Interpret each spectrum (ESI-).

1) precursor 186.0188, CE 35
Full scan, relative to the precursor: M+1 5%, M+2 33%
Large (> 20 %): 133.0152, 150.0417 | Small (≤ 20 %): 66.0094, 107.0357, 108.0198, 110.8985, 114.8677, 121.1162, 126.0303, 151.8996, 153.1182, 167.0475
Neutral losses: HCl to 150.0417. [M+Cl]- of C5H5N5O, probably guanine, Nc1nc(O)c2[nH]cnc2n1. Estimated probability 0.85. RT = 4.0 min.
Chance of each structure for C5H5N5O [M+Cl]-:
- 0.85 guanine, Nc1nc(O)c2[nH]cnc2n1
- 0.15 other

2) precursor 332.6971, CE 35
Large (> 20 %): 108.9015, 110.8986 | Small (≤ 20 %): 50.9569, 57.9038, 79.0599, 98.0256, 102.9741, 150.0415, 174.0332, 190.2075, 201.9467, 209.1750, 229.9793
Reads as inorganic or metal-containing ion. This scan alone may not settle the call. Estimated probability 0.78. RT = 4.0 min

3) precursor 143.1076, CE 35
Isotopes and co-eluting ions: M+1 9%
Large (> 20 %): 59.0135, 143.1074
C8H15O2-; most likely C8H16O2 as [M-H]-. No structure assigned. This scan alone may not settle the call. Estimated probability 0.70. RT = 4.0 min.
Chance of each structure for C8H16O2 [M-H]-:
- 0.22 Hexyl acetate, CCCCCCOC(C)=O
- 0.78 other

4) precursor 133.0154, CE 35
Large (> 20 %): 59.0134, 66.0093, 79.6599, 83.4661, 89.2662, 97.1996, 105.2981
Tentative composition C5HN4O-. This scan alone may not settle the call. The spectrum may be mixed. RT = 4.0 min

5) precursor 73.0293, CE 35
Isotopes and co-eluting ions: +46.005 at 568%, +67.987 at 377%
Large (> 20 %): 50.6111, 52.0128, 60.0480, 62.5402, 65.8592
Tentative composition C3H5O2-. May be an in-source fragment. Much of the strong signal is not assigned to this ion. RT = 4.0 min

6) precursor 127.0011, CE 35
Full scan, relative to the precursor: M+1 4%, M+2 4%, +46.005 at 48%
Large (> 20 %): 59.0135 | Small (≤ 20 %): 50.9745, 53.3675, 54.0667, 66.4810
Tentative composition C3H4NaO4-. Another ion of the same compound would help confirm this. Estimated probability 0.86. RT = 4.0 min

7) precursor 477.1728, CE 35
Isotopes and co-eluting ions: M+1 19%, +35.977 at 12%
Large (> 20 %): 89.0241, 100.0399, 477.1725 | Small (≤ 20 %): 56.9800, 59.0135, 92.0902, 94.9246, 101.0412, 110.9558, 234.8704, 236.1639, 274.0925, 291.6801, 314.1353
Neutral losses: C8H13NO5 to 274.0925. Fragments: 274.0925 C11H16NO7-, 100.0399 C4H6NO2-, 89.0241 C3H5O3-. [M-H]- of C19H30N2O12; a weak lead is (NAG)(anNAM)-None, CC(=O)NC1C(OC2C3COC(O3)C(NC(C)=O)C2OC(C)C(=O)O)OC(CO)C(O)C1O or something close to it. Estimated probability 0.68. RT = 4.1 min.
Chance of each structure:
- 0.22 (NAG)(anNAM)-None, CC(=O)NC1C(OC2C3COC(O3)C(NC(C)=O)C2OC(C)C(=O)O)OC(CO)C(O)C1O as [M-H]-
- 0.06 (NAG)(NAM)-None, CC(=O)NC1C(OC2C(CO)OC(O)C(NC(C)=O)C2OC(C)C(=O)O)OC(CO)C(O)C1O as [M-H-H2O]-
- 0.72 other

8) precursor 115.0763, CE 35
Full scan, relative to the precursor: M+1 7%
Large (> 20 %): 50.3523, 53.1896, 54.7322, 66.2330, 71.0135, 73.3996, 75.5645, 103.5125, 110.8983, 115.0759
Composition C6H11O2-; not identified further. This scan alone may not settle the call. Much of the strong signal is not assigned to this ion. RT = 4.1 min

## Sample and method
Sample origin: Vibrio cholerae
MS platform: Thermo Fusion Orbitrap
Method: hilic neg
Strain: N16961 background
Material: bacterial cells
Run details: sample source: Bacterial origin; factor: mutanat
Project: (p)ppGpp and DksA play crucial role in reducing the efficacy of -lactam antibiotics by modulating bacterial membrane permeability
